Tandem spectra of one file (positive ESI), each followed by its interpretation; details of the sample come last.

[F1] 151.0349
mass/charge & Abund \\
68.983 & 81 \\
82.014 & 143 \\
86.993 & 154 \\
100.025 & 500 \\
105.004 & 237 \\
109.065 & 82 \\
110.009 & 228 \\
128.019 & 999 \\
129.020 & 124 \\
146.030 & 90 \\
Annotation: Probably not a sample metabolite as such: magnesium adduct ion, MgC5H7N2O2+. Confidence 0.79. RT 164 s.

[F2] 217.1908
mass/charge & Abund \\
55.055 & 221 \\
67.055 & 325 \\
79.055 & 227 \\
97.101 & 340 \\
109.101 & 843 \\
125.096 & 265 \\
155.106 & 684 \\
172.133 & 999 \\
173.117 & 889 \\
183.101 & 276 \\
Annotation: Tentative composition C11H25N2O2+. This ion alone may not settle the call. Confidence 0.79. RT 151 s.
Peak assignments: m/z 55.055 C4H7+ loss of C7H18N2O2; m/z 67.055 C5H7+ loss of C6H18N2O2; m/z 79.055 C6H7+ loss of C5H18N2O2; m/z 97.101 C7H13+ loss of C4H12N2O2; m/z 109.101 C8H13+ loss of C3H12N2O2; m/z 125.096 C8H13O+ loss of C3H12N2O; m/z 172.133 C9H18NO2+ loss of C2H7N

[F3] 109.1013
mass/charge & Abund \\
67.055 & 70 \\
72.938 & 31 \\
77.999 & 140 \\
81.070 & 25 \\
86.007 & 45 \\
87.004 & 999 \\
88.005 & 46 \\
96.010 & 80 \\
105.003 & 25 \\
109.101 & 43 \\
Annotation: Ion formula C8H13+; adduct and structure open. A better scan would help confirm this. Some main peaks are unassigned, so the spectrum may be mixed. RT 140 s.

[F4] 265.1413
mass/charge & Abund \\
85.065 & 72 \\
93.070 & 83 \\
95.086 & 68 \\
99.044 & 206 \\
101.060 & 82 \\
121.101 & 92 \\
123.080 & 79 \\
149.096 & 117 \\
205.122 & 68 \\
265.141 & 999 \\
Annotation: Low-mass fragments fit 123.080 C8H11O+, 121.101 C9H13+, 101.060 C5H9O2+, 99.044 C5H7O2+, 95.086 C7H11+, 93.070 C7H9+, 85.065 C5H9O+. Tentative formulas, best first: C13H22NaO4+, score 0.08. RT 164 s.

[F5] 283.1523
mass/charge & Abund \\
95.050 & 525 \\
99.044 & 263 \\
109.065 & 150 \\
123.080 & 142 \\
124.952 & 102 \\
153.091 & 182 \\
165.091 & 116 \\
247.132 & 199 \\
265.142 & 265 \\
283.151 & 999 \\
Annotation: Losses from the precursor: H2O to 265.142, 2 H2O to 247.132. Low-mass fragments fit 165.091 C10H13O2+, 123.080 C8H11O+, 99.044 C5H7O2+. RT 159 s.

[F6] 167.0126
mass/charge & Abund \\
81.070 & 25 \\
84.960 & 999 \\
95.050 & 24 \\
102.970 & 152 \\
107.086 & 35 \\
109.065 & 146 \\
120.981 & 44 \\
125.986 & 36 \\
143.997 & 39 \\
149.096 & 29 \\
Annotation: Reads as inorganic or metal-containing ion. Confidence 0.80. RT 157 s.

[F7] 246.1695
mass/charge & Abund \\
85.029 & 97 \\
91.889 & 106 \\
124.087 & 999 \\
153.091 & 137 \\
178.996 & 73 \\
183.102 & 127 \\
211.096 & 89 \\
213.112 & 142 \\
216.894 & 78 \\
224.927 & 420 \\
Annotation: Ion formula C12H24NO4+; adduct and structure open. A better scan would help confirm this. RT 118 s.

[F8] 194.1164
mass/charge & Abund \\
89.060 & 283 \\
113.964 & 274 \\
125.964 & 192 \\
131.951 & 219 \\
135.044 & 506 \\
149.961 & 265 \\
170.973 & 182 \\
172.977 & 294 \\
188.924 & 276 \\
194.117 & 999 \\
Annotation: Reads as inorganic or metal-containing ion. A better scan would help confirm this. Confidence 0.69. RT 128 s.

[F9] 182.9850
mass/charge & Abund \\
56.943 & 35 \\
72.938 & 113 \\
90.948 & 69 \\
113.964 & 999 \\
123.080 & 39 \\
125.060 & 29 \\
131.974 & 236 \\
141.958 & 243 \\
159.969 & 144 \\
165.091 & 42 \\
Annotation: Reads as inorganic or metal-containing ion. Confidence 0.80. RT 123 s.

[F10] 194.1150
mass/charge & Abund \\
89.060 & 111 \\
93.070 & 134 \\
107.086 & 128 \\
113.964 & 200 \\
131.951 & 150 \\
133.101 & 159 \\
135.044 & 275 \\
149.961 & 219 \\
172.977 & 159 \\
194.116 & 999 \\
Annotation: Reads as inorganic or metal-containing ion. A better scan would help confirm this. Confidence 0.78. RT 165 s.

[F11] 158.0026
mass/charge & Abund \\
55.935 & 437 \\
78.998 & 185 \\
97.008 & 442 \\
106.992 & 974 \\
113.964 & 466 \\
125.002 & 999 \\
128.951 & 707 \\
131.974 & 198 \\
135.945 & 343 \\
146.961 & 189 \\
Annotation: Probably not a sample metabolite as such: iron adduct ion, FeC5H10O2+. A better scan would help confirm this. Confidence 0.95. RT 167 s.

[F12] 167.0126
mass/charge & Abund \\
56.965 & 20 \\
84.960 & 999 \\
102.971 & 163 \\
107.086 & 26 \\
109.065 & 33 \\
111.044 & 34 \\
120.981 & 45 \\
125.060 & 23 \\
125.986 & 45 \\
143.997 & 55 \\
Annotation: Reads as inorganic or metal-containing ion. Confidence 0.80. RT 125 s.

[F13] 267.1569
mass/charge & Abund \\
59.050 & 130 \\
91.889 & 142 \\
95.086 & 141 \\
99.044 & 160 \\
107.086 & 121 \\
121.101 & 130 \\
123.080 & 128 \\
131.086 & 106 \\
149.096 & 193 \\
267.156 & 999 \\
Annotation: Tentative composition C13H24NaO4+. A better scan would help confirm this. Confidence 0.59. RT 164 s.
Peak assignments: m/z 59.050 C3H7O+; m/z 95.086 C7H11+ loss of C6H13NaO4; m/z 99.044 C5H7O2+ loss of C8H17NaO2; m/z 107.086 C8H11+ loss of C5H13NaO4; m/z 121.101 C9H13+ loss of C4H11NaO4; m/z 123.080 C8H11O+ loss of C5H13NaO3; m/z 131.086 C10H11+ loss of C3H13NaO4; m/z 149.096 C10H13O+ loss of C3H11NaO3; m/z 267.156 C13H24NaO4+ (precursor)

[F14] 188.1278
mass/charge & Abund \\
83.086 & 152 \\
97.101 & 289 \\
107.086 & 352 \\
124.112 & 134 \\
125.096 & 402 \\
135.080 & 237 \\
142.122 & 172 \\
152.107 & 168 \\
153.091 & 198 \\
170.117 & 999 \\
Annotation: Tentatively 9-amino-9-oxononanoic acid, NC(=O)CCCCCCCC(=O)O (C9H17NO3, [M+H]+). Confidence 0.51. RT 155 s.
Chance of each structure for C9H17NO3 [M+H]+: 9-amino-9-oxononanoic acid, NC(=O)CCCCCCCC(=O)O 51%; 8-amino-7-oxononanoic acid, CC(N)C(=O)CCCCCC(=O)O 7%; 8-amino-2-methyl-8-oxooctanoic acid, CC(CCCCCC(N)=O)C(=O)O 5%; other 37%
Peak assignments: m/z 83.086 C6H11+ loss of C3H7NO3; m/z 97.101 C7H13+ loss of C2H5NO3; m/z 107.086 C8H11+ loss of CH7NO3; m/z 124.112 C8H14N+ loss of CH2O2 + H2O; m/z 125.096 C8H13O+ loss of CH5NO2; m/z 135.080 C9H11O+ loss of 2 H2O + NH3; m/z 142.122 C8H16NO+ loss of CH2O2; m/z 152.107 C9H14NO+ loss of 2 H2O; m/z 153.091 C9H13O2+ loss of H2O + NH3; m/z 170.117 C9H16NO2+ loss of H2O

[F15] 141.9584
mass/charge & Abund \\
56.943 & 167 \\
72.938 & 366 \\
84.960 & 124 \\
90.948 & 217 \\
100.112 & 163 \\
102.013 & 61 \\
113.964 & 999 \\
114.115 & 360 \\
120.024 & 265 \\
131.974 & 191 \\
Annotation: Reads as inorganic or metal-containing ion. Confidence 0.80. RT 135 s.

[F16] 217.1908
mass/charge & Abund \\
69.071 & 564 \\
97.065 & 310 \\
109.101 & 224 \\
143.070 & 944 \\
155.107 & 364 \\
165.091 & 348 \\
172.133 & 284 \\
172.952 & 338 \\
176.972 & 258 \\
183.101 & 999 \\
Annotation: Tentative composition C11H25N2O2+. This ion alone may not settle the call. Some main peaks are unassigned, so the spectrum may be mixed. RT 130 s.

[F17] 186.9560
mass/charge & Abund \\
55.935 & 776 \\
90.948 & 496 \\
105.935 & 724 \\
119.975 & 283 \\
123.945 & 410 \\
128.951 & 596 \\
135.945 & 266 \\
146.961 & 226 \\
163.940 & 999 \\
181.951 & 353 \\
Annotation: Reads as inorganic or metal-containing ion. Confidence 0.80. RT 116 s.

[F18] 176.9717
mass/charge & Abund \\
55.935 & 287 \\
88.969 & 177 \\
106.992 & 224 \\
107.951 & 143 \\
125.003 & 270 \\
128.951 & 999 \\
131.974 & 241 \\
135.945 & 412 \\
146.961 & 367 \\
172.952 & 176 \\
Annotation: Reads as inorganic or metal-containing ion. Confidence 0.80. RT 119 s.

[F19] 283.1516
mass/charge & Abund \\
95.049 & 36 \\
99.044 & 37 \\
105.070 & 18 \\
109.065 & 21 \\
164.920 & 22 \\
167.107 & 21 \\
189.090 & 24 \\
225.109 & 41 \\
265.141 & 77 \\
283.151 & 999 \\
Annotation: C13H24NaO5+; most likely C13H24O5 as [M+Na]+. No structure assigned. A better scan would help confirm this. Confidence 0.83. RT 137 s.
Peak assignments: m/z 95.049 C6H7O+ loss of C7H17NaO4; m/z 99.044 C5H7O2+ loss of C8H17NaO3; m/z 105.070 C8H9+ loss of C5H15NaO5; m/z 109.065 C7H9O+ loss of C6H15NaO4; m/z 167.107 C10H15O2+ loss of C3H9NaO3; m/z 225.109 C10H18NaO4+ loss of C3H6O; m/z 265.141 C13H22NaO4+ loss of H2O; m/z 283.151 C13H24NaO5+ (precursor)

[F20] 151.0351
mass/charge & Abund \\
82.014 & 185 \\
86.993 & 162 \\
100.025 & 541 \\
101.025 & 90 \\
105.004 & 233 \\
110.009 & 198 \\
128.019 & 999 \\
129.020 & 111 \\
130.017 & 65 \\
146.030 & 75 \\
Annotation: Probably not a sample metabolite as such: magnesium adduct ion, MgC5H7N2O2+. Confidence 0.79. RT 119 s.

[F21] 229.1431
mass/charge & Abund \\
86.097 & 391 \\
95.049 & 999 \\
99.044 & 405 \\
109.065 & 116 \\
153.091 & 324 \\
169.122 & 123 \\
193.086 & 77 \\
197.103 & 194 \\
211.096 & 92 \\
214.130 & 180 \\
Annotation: Losses from the precursor: C2H4O2 to 169.122. Low-mass fragments fit 169.122 C10H17O2+, 109.065 C7H9O+, 99.044 C5H7O2+, 95.049 C6H7O+, 86.097 C5H12N+. Possible markers: 86.097 (leucine or isoleucine immonium). RT 127 s.

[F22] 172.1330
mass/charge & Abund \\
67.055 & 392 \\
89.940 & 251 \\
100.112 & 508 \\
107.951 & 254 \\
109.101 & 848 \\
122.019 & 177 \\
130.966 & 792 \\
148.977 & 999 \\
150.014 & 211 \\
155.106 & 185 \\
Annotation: Ion formula C9H18NO2+; adduct and structure open. Some main peaks are unassigned, so the spectrum may be mixed. RT 124 s.

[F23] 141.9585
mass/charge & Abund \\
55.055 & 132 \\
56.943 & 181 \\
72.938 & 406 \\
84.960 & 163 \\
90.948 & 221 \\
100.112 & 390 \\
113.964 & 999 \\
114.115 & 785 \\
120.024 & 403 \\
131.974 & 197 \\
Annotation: Reads as inorganic or metal-containing ion. Confidence 0.80. RT 157 s.

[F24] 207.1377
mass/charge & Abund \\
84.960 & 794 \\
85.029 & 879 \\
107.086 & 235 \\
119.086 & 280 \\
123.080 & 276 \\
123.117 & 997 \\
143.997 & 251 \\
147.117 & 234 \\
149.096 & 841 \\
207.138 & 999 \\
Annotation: C13H19O2+; most likely C13H18O2 as [M+H]+. No structure assigned. Confidence 0.87. RT 137 s.
Peak assignments: m/z 85.029 C4H5O2+ loss of C9H14; m/z 107.086 C8H11+ loss of C5H8O2; m/z 119.086 C9H11+ loss of C4H8O2; m/z 123.080 C8H11O+ loss of C5H8O; m/z 123.117 C9H15+ loss of C4H4O2; m/z 147.117 C11H15+ loss of C2H4O2; m/z 149.096 C10H13O+ loss of C3H6O; m/z 207.138 C13H19O2+ (precursor)

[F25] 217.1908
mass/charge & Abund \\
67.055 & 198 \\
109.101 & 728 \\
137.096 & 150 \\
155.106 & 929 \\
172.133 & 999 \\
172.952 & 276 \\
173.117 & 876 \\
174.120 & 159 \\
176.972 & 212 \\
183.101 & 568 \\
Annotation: Tentative composition C11H25N2O2+. This ion alone may not settle the call. Some main peaks are unassigned, so the spectrum may be mixed. RT 141 s.

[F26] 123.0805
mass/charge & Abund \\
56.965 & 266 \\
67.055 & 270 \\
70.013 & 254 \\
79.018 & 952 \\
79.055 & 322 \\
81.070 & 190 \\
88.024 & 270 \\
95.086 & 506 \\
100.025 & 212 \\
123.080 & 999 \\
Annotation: C8H11O+; most likely C8H10O as [M+H]+. No structure assigned. Confidence 0.86. RT 134 s.
Peak assignments: m/z 67.055 C5H7+ loss of C3H4O; m/z 79.018 C5H3O+ loss of C3H8; m/z 79.055 C6H7+ loss of C2H4O; m/z 81.070 C6H9+ loss of C2H2O; m/z 95.086 C7H11+ loss of CO; m/z 123.080 C8H11O+ (precursor)

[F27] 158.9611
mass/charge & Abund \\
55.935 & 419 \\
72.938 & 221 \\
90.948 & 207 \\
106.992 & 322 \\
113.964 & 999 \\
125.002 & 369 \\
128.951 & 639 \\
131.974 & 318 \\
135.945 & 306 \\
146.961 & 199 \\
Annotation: Reads as inorganic or metal-containing ion. Confidence 0.80. RT 138 s.

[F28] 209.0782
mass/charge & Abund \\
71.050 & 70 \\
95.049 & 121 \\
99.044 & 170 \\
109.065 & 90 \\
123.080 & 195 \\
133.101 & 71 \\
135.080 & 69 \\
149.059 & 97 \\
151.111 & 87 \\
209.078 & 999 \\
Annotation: C9H14NaO4+; most likely C9H14O4 as [M+Na]+. No structure assigned. A better scan would help confirm this. Confidence 0.70. RT 135 s.
Peak assignments: m/z 71.050 C4H7O+ loss of C5H7NaO3; m/z 95.049 C6H7O+ loss of C3H7NaO3; m/z 99.044 C5H7O2+ loss of C4H7NaO2; m/z 109.065 C7H9O+ loss of C2H5NaO3; m/z 123.080 C8H11O+ loss of CH3NaO3; m/z 135.080 C9H11O+ loss of H3NaO3; m/z 149.059 C9H9O2+ loss of H5NaO2; m/z 209.078 C9H14NaO4+ (precursor)

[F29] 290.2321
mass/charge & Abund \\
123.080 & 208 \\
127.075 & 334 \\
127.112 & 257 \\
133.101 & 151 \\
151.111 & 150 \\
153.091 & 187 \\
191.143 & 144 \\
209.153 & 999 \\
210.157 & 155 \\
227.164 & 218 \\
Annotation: Tentative composition C15H32NO4+. A better scan would help confirm this. Confidence 0.73. RT 156 s.
Peak assignments: m/z 123.080 C8H11O+ loss of C7H21NO3; m/z 127.075 C7H11O2+ loss of C8H21NO2; m/z 127.112 C8H15O+ loss of C7H17NO3; m/z 133.101 C10H13+ loss of C5H19NO4; m/z 151.111 C10H15O+ loss of C5H17NO3; m/z 153.091 C9H13O2+ loss of C6H19NO2; m/z 191.143 C13H19O+ loss of C2H13NO3; m/z 209.153 C13H21O2+ loss of C2H11NO2; m/z 227.164 C13H23O3+ loss of C2H9NO

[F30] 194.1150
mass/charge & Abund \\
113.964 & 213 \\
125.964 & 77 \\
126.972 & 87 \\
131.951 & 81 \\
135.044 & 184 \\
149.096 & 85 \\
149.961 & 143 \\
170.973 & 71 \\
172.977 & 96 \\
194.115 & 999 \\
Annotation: Reads as inorganic or metal-containing ion. A better scan would help confirm this. Confidence 0.78. RT 144 s.

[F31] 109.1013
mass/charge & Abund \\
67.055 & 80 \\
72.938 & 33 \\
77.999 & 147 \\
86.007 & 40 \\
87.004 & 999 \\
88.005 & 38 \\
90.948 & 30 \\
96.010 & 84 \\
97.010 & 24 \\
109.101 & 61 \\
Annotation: Ion formula C8H13+; adduct and structure open. A better scan would help confirm this. Some main peaks are unassigned, so the spectrum may be mixed. RT 152 s.

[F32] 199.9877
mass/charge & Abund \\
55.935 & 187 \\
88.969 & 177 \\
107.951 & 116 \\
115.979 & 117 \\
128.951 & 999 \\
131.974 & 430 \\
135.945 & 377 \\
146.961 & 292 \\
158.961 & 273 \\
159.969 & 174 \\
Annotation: Reads as inorganic or metal-containing ion. Confidence 0.80. RT 121 s.

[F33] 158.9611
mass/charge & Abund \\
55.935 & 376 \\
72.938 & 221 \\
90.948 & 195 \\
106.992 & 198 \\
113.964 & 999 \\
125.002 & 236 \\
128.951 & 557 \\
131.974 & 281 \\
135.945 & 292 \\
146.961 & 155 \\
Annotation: Reads as inorganic or metal-containing ion. Confidence 0.80. RT 115 s.

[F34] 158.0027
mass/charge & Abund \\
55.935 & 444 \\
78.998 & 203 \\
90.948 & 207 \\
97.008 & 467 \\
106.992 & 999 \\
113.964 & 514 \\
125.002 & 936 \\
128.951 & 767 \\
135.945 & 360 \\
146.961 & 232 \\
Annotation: Probably not a sample metabolite as such: iron adduct ion, FeC5H10O2+. A better scan would help confirm this. Confidence 0.95. RT 156 s.

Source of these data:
Sample origin: Homo sapiens
Acquired on: Q Exactive
Study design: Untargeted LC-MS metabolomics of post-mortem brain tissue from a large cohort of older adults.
Material: brain tissue
Study: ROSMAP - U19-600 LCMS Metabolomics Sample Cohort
